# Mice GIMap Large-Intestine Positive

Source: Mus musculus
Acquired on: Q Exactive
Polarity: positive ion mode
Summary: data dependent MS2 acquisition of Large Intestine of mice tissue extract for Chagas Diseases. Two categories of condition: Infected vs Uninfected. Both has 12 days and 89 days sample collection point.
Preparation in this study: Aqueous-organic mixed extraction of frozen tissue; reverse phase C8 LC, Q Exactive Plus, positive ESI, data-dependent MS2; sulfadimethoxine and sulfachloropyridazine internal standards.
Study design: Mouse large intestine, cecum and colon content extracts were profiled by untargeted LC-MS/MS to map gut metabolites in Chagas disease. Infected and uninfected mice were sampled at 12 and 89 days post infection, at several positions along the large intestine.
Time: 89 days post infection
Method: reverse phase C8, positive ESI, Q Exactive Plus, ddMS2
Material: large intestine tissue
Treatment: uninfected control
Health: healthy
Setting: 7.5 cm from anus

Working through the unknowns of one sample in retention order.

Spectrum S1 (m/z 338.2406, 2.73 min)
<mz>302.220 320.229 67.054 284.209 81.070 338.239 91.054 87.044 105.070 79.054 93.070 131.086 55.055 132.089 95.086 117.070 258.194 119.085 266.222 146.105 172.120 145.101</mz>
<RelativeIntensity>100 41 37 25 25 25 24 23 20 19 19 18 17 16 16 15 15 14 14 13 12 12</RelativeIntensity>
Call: Ion C20H33O4+, likely [M+H]+ of C20H32O4; structure open. What was isolated is the M+1 isotope of that ion. Estimated probability 0.74.

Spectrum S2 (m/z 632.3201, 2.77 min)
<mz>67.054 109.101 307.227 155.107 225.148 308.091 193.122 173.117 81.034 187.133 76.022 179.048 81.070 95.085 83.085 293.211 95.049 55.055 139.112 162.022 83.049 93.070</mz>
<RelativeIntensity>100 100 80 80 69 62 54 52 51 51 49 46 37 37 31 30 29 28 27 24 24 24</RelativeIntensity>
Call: Best ion formula, uncertain: C29H50N3O10S+. Estimated probability 0.72.
Fragment ions: 307.227 C19H31O3+; 293.211 C18H29O3+; 225.148 C13H21O3+; 193.122 C12H17O2+; 187.133 C10H19O3+; 173.117 C9H17O3+; 162.022 C5H8NO3S+; 155.107 C9H15O2+; 139.112 C9H15O+; 109.101 C8H13+; 95.085 C7H11+; 95.049 C6H7O+; 93.070 C7H9+; 83.085 C6H11+; 83.049 C5H7O+; 81.070 C6H9+; 81.034 C5H5O+; 76.022 C2H6NS+; 67.054 C5H7+; 55.055 C4H7+

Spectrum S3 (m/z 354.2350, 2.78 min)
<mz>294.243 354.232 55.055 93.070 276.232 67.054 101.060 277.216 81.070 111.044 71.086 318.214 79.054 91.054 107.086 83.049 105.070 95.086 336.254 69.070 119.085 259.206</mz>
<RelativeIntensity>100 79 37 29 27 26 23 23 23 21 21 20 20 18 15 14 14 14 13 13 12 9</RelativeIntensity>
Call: Best ion formula, uncertain: C20H33O5+. What was isolated is the M+1 isotope of that ion. Estimated probability 0.62.

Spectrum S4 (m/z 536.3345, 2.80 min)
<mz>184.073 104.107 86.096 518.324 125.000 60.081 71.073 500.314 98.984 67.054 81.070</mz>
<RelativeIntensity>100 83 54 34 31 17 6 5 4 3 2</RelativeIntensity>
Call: Tentatively the lipid LPC 18:2;O (C26H50NO8P, [M+H]+). Estimated probability 0.94.
Fragment ions: 518.324 C26H49NO7P+ (H2O lost); 500.314 C26H47NO6P+ (2 H2O lost); 184.073 C5H15NO4P+; 125.000 C2H6O4P+; 104.107 C5H14NO+; 86.096 C5H12N+; 60.081 C3H10N+

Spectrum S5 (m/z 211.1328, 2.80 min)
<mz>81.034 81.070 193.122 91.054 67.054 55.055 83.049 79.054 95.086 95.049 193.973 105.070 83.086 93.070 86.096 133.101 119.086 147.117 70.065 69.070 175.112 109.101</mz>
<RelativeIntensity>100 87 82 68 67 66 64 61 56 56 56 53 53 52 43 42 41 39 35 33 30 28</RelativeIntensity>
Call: Mass differences fit H2O to 193.122, 2 H2O to 175.112, CH2O2 + H2O to 147.117. Low-mass fragments fit 147.117 C11H15+, 133.101 C10H13+, 119.086 C9H11+, 109.101 C8H13+, 105.070 C8H9+, 95.086 C7H11+, 95.049 C6H7O+, 93.070 C7H9+, 91.054 C7H7+, 86.096 C5H12N+, 83.086 C6H11+, 83.049 C5H7O+, 81.070 C6H9+, 81.034 C5H5O+, 79.054 C6H7+, 69.070 C5H9+, 67.054 C5H7+, 55.055 C4H7+. Often a marker: 91.054 (benzyl or tropylium), 86.096 (leucine or isoleucine immonium); isomers are possible. No confident formula. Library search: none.

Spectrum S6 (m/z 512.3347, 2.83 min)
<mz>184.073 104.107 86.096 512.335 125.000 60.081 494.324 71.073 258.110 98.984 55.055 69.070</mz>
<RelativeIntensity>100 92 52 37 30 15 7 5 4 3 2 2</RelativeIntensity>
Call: Tentatively the lipid LPC 16:0;O (C24H50NO8P, [M+H]+). Estimated probability 0.97.
Fragment ions: 512.335 precursor; 494.324 C24H49NO7P+ (H2O lost); 258.110 C8H21NO6P+; 184.073 C5H15NO4P+; 125.000 C2H6O4P+; 104.107 C5H14NO+; 86.096 C5H12N+; 60.081 C3H10N+

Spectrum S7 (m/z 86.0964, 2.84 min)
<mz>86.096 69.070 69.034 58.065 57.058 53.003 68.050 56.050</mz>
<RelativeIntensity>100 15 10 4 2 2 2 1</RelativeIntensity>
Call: Ion C5H12N+, likely [M+H]+ of C5H11N; structure open. Estimated probability 0.80.
Ranked candidates for C5H11N [M+H]+: pentan-2-imine, CCCC(C)=N, p=6%; Piperidine, C1CCNCC1, p=6%; other, p=88%
Fragment ions: 86.096 precursor; 69.070 C5H9+ (NH3 lost); 58.065 C3H8N+ (C2H4 lost); 56.050 C3H6N+ (C2H6 lost)

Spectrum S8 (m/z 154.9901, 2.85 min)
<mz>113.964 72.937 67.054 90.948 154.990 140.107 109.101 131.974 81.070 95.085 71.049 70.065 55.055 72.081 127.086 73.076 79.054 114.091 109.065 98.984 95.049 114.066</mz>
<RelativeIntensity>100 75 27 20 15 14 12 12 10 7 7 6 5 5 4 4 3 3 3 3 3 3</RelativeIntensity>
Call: Likely iron adduct ion: FeC4H7N2O+. Estimated probability 0.91.

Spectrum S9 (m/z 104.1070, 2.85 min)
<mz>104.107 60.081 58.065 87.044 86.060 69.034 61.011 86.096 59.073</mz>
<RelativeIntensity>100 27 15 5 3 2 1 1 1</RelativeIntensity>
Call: [M]+ of C5H14NO, probably Choline, C[N+](C)(C)CCO. Class: Organonitrogen compounds. Estimated probability 0.77.
Ranked candidates for C5H14NO [M]+: Choline, C[N+](C)(C)CCO, p=77%; other, p=23%
Fragment ions: 104.107 precursor; 60.081 C3H10N+ protonated trimethylamine; 58.065 C3H8N+ dimethyliminium

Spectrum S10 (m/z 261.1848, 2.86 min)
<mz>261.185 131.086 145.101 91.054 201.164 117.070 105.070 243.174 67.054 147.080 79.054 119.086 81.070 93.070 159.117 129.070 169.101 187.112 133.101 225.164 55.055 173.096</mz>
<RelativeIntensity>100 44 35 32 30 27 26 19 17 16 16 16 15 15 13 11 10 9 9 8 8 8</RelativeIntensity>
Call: Tentatively the lipid FA 17:4;O (C17H26O3, [M+H-H2O]+). Estimated probability 0.53.
Fragment ions: 261.185 precursor; 243.174 C17H23O+ (H2O lost); 225.164 C17H21+ (2 H2O lost); 201.164 C15H21+ (C2H4O2 lost); 187.112 C13H15O+ (C4H10O lost); 173.096 C12H13O+ (C5H12O lost); 159.117 C12H15+; 147.080 C10H11O+; 145.101 C11H13+; 133.101 C10H13+; 131.086 C10H11+; 129.070 C10H9+; 119.086 C9H11+; 117.070 C9H9+; 105.070 C8H9+; 93.070 C7H9+; 91.054 C7H7+; 81.070 C6H9+; 79.054 C6H7+; 67.054 C5H7+; 55.055 C4H7+

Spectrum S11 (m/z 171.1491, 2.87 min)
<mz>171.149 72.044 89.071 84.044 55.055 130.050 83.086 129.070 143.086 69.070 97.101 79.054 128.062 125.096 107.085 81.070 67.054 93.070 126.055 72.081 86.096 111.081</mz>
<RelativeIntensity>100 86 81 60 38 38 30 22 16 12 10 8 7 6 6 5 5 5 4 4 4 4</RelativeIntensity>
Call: Ion C9H19N2O+, likely [M+H]+ of C9H18N2O; structure open. Estimated probability 0.90.
Ranked candidates for C9H18N2O [M+H]+: 3-Cyclohexyl-1,1-dimethylurea, CN(C)C(=O)NC1CCCCC1, p=14%; other, p=86%
Fragment ions: 171.149 precursor; 125.096 C8H13O+ (CH6N2 lost); 111.081 C7H11O+ (C2H8N2 lost); 107.085 C8H11+ (CH8N2O lost); 97.101 C7H13+ (C2H6N2O lost); 93.070 C7H9+ (C2H10N2O lost); 89.071 C3H9N2O+ (C6H10 lost); 86.096 C5H12N+ (C4H7NO lost); 84.044 C4H6NO+ (C5H13N lost); 83.086 C6H11+ (C3H8N2O lost); 81.070 C6H9+ (C3H10N2O lost); 79.054 C6H7+ (C3H12N2O lost); 72.081 C4H10N+ (C5H9NO lost); 72.044 C3H6NO+ (C6H13N lost); 69.070 C5H9+; 67.054 C5H7+; 55.055 C4H7+

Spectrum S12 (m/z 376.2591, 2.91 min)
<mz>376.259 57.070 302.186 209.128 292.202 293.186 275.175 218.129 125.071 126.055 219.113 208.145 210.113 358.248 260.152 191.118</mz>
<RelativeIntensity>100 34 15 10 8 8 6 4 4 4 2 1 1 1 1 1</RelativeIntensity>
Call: [M+H]+ of C21H33N3O3, probably CC(C)(C)C(=O)Nc1cc(NC(=O)C(C)(C)C)cc(NC(=O)C(C)(C)C)c1. Class: Benzene and substituted derivatives. Estimated probability 0.75.
Ranked candidates for C21H33N3O3 [M+H]+: CC(C)(C)C(=O)Nc1cc(NC(=O)C(C)(C)C)cc(NC(=O)C(C)(C)C)c1, p=75%; other, p=25%
Fragment ions: 376.259 precursor; 302.186 C17H24N3O2+ (C4H10O lost); 293.186 C16H25N2O3+ (C5H9N lost); 292.202 C16H26N3O2+ from *Nc1cc(NC(=O)C(C)(C)C)cc(NC(=O)C(C)(C)C)c1; 275.175 C16H23N2O2+ from *c1cc(NC(=O)C(C)(C)C)cc(NC(=O)C(C)(C)C)c1; 219.113 C12H15N2O2+; 218.129 C12H16N3O+; 209.128 C11H17N2O2+; 208.145 C11H18N3O+; 126.055 C6H8NO2+; 125.071 C6H9N2O+; 57.070 C4H9+ from *C(C)(C)C

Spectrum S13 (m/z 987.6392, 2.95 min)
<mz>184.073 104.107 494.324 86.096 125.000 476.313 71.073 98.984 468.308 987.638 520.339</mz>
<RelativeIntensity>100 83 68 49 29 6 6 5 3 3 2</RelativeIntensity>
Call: Best ion formula, uncertain: C48H97N2O14P2+. Class: Glycerophospholipids. Estimated probability 0.88.
Fragment ions: 987.638 precursor; 494.324 C24H49NO7P+; 476.313 C24H47NO6P+; 184.073 C5H15NO4P+; 125.000 C2H6O4P+; 104.107 C5H14NO+; 98.984 H4O4P+; 86.096 C5H12N+

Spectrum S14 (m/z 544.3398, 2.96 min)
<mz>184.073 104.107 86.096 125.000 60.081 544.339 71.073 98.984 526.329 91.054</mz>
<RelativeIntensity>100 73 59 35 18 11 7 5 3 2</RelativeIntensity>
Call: Best ion formula, uncertain: C26H52NNaO7P+. Another ion of the same compound would help confirm this. Estimated probability 0.80.
Fragment ions: 544.339 precursor; 104.107 C5H14NO+; 86.096 C5H12N+; 60.081 C3H10N+

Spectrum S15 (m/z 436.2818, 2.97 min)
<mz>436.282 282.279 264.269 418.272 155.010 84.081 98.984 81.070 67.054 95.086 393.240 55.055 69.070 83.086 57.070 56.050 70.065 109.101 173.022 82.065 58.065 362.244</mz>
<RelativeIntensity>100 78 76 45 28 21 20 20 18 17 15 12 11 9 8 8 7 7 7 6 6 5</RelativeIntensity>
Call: Probably LPE O-16:2, C21H42NO6P, as [M+H]+. Estimated probability 0.76.
Fragment ions: 436.282 precursor; 418.272 C21H41NO5P+ (H2O lost); 393.240 C19H38O6P+ (C2H5N lost); 282.279 C18H36NO+; 264.269 C18H34N+; 173.022 C3H10O6P+; 155.010 C3H8O5P+; 109.101 C8H13+; 98.984 H4O4P+; 95.086 C7H11+; 84.081 C5H10N+; 83.086 C6H11+; 82.065 C5H8N+; 81.070 C6H9+; 70.065 C4H8N+; 69.070 C5H9+; 67.054 C5H7+; 58.065 C3H8N+; 57.070 C4H9+; 56.050 C3H6N+; 55.055 C4H7+

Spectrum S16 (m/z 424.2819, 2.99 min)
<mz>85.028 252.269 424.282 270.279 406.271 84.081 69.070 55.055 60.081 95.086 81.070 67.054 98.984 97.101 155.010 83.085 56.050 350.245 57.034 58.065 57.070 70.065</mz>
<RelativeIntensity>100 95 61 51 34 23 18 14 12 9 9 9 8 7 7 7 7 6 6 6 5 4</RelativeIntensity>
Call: Tentatively the lipid LPE O-15:1 (C20H42NO6P, [M+H]+). Estimated probability 0.68.
Fragment ions: 424.282 precursor; 406.271 C20H41NO5P+ (H2O lost); 350.245 C17H37NO4P+ (C3H6O2 lost); 270.279 C17H36NO+; 252.269 C17H34N+; 155.010 C3H8O5P+; 98.984 H4O4P+; 97.101 C7H13+; 95.086 C7H11+; 85.028 C4H5O2+; 84.081 C5H10N+; 83.085 C6H11+; 81.070 C6H9+; 70.065 C4H8N+; 69.070 C5H9+; 67.054 C5H7+; 60.081 C3H10N+; 58.065 C3H8N+; 57.070 C4H9+; 57.034 C3H5O+; 56.050 C3H6N+; 55.055 C4H7+

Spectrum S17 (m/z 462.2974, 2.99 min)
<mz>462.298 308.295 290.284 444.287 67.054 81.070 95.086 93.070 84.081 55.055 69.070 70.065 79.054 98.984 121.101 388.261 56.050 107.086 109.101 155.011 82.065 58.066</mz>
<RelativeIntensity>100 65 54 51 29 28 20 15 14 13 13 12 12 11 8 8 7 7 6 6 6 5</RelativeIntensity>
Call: Probably LPE O-18:3, C23H44NO6P, as [M+H]+. Estimated probability 0.85.
Fragment ions: 462.298 precursor; 444.287 C23H43NO5P+ (H2O lost); 388.261 C20H39NO4P+ (C3H6O2 lost); 308.295 C20H38NO+; 290.284 C20H36N+; 155.011 C3H8O5P+; 121.101 C9H13+; 109.101 C8H13+; 107.086 C8H11+; 98.984 H4O4P+; 95.086 C7H11+; 93.070 C7H9+; 84.081 C5H10N+; 82.065 C5H8N+; 81.070 C6H9+; 79.054 C6H7+; 70.065 C4H8N+; 69.070 C5H9+; 67.054 C5H7+; 58.066 C3H8N+; 56.050 C3H6N+; 55.055 C4H7+

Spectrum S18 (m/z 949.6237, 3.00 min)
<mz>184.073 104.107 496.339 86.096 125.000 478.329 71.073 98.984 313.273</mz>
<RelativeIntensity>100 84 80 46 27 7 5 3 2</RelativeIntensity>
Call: Low-mass fragments fit 104.107 C5H14NO+, 86.096 C5H12N+. Often a marker: 104.107 (choline); isomers are possible. No confident formula. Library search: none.

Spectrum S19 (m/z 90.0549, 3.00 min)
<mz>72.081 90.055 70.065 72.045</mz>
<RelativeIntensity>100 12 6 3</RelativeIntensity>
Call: Ion formula C3H8NO2+; adduct and structure open. May be an in-source fragment. Much of the strong signal is not assigned to this ion.

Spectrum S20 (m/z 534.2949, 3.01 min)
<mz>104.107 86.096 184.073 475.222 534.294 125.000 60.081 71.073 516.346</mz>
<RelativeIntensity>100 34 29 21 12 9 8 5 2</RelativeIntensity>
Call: Probably LPC 16:0, C24H50NO7P, as [M+K]+. Estimated probability 0.81.
Fragment ions: 534.294 precursor; 475.222 C21H41KO7P+ (C3H9N lost); 104.107 C5H14NO+; 86.096 C5H12N+; 60.081 C3H10N+

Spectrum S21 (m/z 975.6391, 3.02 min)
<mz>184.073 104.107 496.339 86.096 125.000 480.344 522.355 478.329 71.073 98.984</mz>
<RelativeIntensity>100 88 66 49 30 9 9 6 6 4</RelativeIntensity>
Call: Low-mass fragments fit 104.107 C5H14NO+, 86.096 C5H12N+. Often a marker: 104.107 (choline); isomers are possible. No confident formula. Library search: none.

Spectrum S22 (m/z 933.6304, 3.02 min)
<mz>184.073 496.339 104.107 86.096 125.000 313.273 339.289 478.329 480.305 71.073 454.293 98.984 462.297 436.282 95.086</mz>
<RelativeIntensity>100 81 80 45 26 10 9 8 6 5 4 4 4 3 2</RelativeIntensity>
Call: Low-mass fragments fit 104.107 C5H14NO+, 86.096 C5H12N+. Often a marker: 104.107 (choline); isomers are possible. No confident formula. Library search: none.
